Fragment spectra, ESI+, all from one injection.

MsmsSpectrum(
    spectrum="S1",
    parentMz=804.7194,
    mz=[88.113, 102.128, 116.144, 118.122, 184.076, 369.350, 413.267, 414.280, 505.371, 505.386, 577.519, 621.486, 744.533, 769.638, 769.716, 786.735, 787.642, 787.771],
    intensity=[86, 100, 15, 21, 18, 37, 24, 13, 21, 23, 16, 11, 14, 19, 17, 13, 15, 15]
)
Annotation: Small ions: 118.122 C6H16NO+, 116.144 C7H18N+, 102.128 C6H16N+. Retention 9.4 min.

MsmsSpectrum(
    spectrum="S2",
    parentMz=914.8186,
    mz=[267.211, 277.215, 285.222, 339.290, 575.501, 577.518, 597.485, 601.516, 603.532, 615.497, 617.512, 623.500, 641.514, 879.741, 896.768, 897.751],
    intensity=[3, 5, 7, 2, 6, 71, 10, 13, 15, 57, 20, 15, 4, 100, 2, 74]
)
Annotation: Best ion formula, uncertain: C58H108NO6+. Retention 9.4 min.

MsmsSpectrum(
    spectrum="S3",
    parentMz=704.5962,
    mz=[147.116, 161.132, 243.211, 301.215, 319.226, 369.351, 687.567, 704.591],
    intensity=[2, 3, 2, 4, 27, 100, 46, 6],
    ann=["", "", "", "", "C20H31O3+", "C27H45+", "", "C47H78NO3+ (precursor)"]
)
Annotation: Probably CE 20:5;O, C47H74O3, as [M+NH4]+. Retention 9.5 min.

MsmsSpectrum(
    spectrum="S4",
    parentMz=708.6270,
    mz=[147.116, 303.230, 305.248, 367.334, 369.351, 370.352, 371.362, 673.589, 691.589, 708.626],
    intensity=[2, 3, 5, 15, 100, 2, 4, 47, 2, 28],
    ann=["", "", "C20H33O2+", "C27H43+", "C27H45+", "", "", "C47H77O2+ loss of H2O + NH3", "", "C47H82NO3+ (precursor)"]
)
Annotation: Tentatively CCCc1oc(CCCCCCCCCCC(=O)OC2CCC3(C)C(=CCC4C3CCC3(C)C(C(C)CCCC(C)C)CCC43)C2)c(C)c1C or a related isomer (C47H78O3, [M+NH4]+). Likely class: Steroids and steroid derivatives. Retention 9.5 min.

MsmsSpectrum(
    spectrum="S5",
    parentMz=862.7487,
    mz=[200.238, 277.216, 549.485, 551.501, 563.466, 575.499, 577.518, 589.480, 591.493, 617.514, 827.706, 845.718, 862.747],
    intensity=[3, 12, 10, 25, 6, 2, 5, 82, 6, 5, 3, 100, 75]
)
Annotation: Ion formula C53H100NO7+; adduct and structure open. Retention 9.5 min.

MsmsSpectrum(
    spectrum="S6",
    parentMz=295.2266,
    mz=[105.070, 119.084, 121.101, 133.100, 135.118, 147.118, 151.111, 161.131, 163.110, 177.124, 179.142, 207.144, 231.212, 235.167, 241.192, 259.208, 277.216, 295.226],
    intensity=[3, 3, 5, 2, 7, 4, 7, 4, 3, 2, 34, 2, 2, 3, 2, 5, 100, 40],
    ann=["", "", "C9H13+", "", "C10H15+", "", "", "", "", "", "C12H19O+", "", "", "", "", "", "C18H29O2+ loss of H2O", "C18H31O3+ (precursor)"]
)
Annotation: Tentatively the lipid FA 18:3;O (C18H30O3, [M+H]+). This scan alone may not settle the call. Retention 9.5 min.

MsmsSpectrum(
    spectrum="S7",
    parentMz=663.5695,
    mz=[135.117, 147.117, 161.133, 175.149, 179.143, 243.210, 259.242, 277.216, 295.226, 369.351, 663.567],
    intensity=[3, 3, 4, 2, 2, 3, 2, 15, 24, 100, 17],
    ann=["", "", "", "", "", "", "", "C18H29O2+", "C18H31O3+", "C27H45+", "C45H75O3+ (precursor)"]
)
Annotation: C45H75O3+; most likely C45H74O3 as [M+H]+. No structure assigned. Retention 9.5 min.
Possible structures for C45H74O3 [M+H]+ (probability): 0.14 CCCCCc1oc(CCCCCCC(=O)OC2CCC3(C)C(=CCC4C3CCC3(C)C(C(C)CCCC(C)C)CCC43)C2)c(C)c1C | 0.86 none of these

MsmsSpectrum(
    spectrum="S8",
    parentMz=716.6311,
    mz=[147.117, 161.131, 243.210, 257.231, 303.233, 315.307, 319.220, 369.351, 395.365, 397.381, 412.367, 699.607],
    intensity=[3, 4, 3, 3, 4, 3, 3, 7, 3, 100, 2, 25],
    ann=["", "", "", "", "C20H31O2+", "", "", "C27H45+", "", "C29H49+", "", "C49H79O2+ loss of NH3"]
)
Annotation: Tentatively CCC=CCC=CCC=CCC=CCC=CCCCC(=O)OC1CCC2(C)C(=CCC3C2CCC2(C)C(C(C)CCC(CC)C(C)C)CCC32)C1 or a related isomer (C49H78O2, [M+NH4]+). Likely class: Steroids and steroid derivatives. Retention 9.5 min.
Possible structures for C49H78O2 [M+NH4]+ (probability): 0.26 CCC=CCC=CCC=CCC=CCC=CCCCC(=O)OC1CCC2(C)C(=CCC3C2CCC2(C)C(C(C)CCC(CC)C(C)C)CCC32)C1 | 0.74 none of these

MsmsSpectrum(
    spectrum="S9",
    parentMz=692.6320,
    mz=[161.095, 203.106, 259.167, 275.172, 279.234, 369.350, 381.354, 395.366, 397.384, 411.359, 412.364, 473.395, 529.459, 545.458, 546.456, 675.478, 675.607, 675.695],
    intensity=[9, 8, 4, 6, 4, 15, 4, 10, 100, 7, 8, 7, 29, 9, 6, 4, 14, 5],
    ann=["C11H13O+", "C13H15O2+", "", "", "", "", "", "C29H47+", "C29H49+", "", "", "", "", "", "", "", "C47H79O2+ loss of NH3", ""]
)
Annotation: C47H82NO2+; most likely C47H78O2 as [M+NH4]+. No structure assigned. Retention 9.6 min.
Possible structures for C47H78O2 [M+NH4]+ (probability): 0.45 CCCCCC=CCC=CCC=CCCCCC(=O)OC1CCC2(C)C(=CCC3C2CCC2(C)C(C(C)CCC(CC)C(C)C)CCC32)C1 | 0.55 none of these

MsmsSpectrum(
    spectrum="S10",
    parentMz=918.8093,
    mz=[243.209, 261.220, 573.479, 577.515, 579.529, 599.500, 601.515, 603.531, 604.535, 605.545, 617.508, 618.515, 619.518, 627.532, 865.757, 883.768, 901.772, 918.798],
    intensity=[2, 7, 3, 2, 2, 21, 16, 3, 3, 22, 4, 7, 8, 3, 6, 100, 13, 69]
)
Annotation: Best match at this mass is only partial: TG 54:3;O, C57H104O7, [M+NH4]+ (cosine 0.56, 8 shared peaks). Retention 9.6 min.

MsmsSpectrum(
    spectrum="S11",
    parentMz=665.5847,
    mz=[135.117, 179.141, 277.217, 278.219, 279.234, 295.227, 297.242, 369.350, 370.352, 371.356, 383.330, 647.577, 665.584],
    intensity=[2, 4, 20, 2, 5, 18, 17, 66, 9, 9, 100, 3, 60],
    ann=["", "", "C18H29O2+", "", "C18H31O2+", "C18H31O3+", "C18H33O3+", "C27H45+", "", "", "C27H43O+", "", "C45H77O3+ (precursor)"]
)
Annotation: Best ion formula, uncertain: C45H77O3+. Retention 9.7 min.

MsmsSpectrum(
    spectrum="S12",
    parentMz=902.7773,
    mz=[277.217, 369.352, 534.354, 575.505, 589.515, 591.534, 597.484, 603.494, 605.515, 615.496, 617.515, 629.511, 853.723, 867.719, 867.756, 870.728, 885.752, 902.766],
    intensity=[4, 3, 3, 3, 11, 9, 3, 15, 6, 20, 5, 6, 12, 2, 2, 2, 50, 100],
    ann=["C18H29O2+", "C27H45+", "", "C37H67O4+", "", "C38H71O4+", "", "", "C38H69O5+", "C39H67O5+", "C39H69O5+", "", "", "", "", "", "C56H101O7+ loss of NH3", ""]
)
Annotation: Best ion formula, uncertain: C56H104NO7+. Retention 9.7 min.

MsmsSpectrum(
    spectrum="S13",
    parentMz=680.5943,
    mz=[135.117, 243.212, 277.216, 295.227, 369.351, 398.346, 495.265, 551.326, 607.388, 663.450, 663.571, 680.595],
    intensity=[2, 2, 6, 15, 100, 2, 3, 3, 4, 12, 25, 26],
    ann=["", "", "C18H29O2+", "C18H31O3+", "C27H45+", "", "", "", "", "", "C45H75O3+ loss of NH3", "C45H78NO3+ (precursor)"]
)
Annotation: Tentatively CCCc1oc(CCCCCCCCC(=O)OC2CCC3(C)C(=CCC4C3CCC3(C)C(C(C)CCCC(C)C)CCC43)C2)c(C)c1C or a related isomer (C45H74O3, [M+NH4]+). Likely class: Steroids and steroid derivatives. Retention 9.7 min.
Possible structures for C45H74O3 [M+NH4]+ (probability): 0.14 CCCCCc1oc(CCCCCCC(=O)OC2CCC3(C)C(=CCC4C3CCC3(C)C(C(C)CCCC(C)C)CCC43)C2)c(C)c1C | 0.10 CCCc1oc(CCCCCCCCC(=O)OC2CCC3(C)C(=CCC4C3CCC3(C)C(C(C)CCCC(C)C)CCC43)C2)c(C)c1C | 0.76 none of these

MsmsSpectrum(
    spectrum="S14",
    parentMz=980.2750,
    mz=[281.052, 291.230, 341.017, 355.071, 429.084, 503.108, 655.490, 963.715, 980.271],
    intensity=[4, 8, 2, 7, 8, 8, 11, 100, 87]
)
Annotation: Reads as siloxane background ion. This scan alone may not settle the call. Retention 9.7 min.

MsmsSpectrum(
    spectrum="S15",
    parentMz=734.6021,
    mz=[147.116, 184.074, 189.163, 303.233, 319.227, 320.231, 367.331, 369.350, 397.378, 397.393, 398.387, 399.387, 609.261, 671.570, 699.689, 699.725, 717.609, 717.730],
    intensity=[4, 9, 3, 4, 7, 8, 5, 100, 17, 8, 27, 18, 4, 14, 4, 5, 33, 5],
    ann=["", "", "", "", "C20H31O3+", "", "", "C27H45+", "", "", "", "C28H49N+•", "", "", "", "", "C48H79NO3+•", ""]
)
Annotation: Best ion formula, uncertain: C48H80NO4+. Retention 9.8 min.

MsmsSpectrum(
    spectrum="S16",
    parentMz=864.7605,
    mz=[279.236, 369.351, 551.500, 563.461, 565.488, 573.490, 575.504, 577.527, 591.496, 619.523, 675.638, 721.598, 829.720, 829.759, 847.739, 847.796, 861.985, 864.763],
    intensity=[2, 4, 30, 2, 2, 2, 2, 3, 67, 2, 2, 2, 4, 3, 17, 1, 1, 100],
    ann=["", "C27H45+", "", "", "", "", "", "", "C37H67O5+", "", "", "", "", "", "C53H99O7+ loss of NH3", "", "", "C53H102NO7+ (precursor)"]
)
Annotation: Best ion formula, uncertain: C53H102NO7+. Retention 9.8 min.

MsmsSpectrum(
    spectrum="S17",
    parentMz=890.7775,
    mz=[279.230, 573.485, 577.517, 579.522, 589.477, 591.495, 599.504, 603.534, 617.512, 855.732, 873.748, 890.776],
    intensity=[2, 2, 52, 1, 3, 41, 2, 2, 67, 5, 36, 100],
    ann=["", "", "C37H69O4+", "", "", "", "", "", "C39H69O5+", "", "", "C55H104NO7+ (precursor)"]
)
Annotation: Best ion formula, uncertain: C55H104NO7+. Retention 9.8 min.

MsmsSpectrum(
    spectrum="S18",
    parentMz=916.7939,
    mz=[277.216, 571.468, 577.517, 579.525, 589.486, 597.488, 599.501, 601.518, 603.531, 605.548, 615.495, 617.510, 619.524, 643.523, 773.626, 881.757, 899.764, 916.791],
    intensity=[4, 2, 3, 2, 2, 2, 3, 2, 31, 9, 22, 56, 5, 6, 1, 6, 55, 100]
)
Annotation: Ion formula C57H106NO7+; adduct and structure open. This scan alone may not settle the call. Retention 9.8 min.

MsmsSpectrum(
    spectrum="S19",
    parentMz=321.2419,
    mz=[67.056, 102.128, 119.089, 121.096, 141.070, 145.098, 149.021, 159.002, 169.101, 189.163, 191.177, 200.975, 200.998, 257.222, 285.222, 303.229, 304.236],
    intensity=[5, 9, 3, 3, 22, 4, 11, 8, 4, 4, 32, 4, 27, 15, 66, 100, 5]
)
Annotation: Neutral losses: 2 H2O to 285.222. Small ions: 102.128 C6H16N+. Retention 9.8 min.

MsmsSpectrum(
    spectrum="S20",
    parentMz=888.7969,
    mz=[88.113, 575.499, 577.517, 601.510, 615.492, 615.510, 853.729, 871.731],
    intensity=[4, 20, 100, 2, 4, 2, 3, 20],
    ann=["", "", "C37H69O4+", "", "", "", "", ""]
)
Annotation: C56H106NO6+; most likely C56H102O6 as [M+NH4]+. No structure assigned. Likely class: Glycerolipids. This scan alone may not settle the call. Retention 10.0 min.

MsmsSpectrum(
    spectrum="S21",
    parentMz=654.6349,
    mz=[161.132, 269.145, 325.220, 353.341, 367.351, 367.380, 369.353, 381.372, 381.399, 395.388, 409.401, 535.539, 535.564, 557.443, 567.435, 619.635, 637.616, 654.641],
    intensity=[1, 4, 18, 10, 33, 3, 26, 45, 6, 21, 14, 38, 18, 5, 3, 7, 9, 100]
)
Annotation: Best ion formula, uncertain: C41H84NO4+. This scan alone may not settle the call. Retention 10.0 min.

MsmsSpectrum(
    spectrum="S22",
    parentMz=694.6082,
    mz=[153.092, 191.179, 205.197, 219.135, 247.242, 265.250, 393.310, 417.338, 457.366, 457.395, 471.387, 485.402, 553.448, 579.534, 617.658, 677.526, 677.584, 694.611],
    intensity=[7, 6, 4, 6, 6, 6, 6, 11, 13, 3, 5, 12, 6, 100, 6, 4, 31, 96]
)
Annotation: Formula candidates: C41H80N3O5+ 0.46. Neutral losses: NH3 to 677.584. Small ions: 153.092 C9H13O2+. Retention 10.2 min.

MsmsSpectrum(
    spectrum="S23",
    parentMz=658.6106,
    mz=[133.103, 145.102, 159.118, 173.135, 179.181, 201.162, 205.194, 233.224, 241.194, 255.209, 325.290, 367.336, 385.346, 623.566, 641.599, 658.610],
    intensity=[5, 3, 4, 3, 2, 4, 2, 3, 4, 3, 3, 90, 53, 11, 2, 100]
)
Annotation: Formula candidates: C43H80NO3+ 0.66. If C43H80NO3+: fragments: 385.346 C27H45O+, 241.194 C18H25+, 159.118 C12H15+. Retention 10.2 min.

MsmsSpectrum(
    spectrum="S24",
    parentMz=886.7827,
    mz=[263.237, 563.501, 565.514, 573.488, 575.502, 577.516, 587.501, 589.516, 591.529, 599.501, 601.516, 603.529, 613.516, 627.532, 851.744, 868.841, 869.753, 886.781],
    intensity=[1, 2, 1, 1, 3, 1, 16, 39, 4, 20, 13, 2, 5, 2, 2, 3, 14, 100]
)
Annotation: Best ion formula, uncertain: C56H104NO6+. This scan alone may not settle the call. Retention 10.4 min.

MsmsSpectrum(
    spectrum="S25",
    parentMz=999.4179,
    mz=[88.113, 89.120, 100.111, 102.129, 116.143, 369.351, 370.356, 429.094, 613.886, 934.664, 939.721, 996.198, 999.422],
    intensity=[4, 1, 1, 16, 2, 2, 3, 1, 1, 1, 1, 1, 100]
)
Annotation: Small ions: 116.143 C7H18N+, 102.129 C6H16N+. Retention 10.5 min.

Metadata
Organism or sample type: Rattus norvegicus
Genotype: low capacity runner
Time: 52 weeks of diet
Treatment: ad libitum feeding
Material: plasma
Feeding state: Fast
Method: reversed phase LC-QTOF
Title: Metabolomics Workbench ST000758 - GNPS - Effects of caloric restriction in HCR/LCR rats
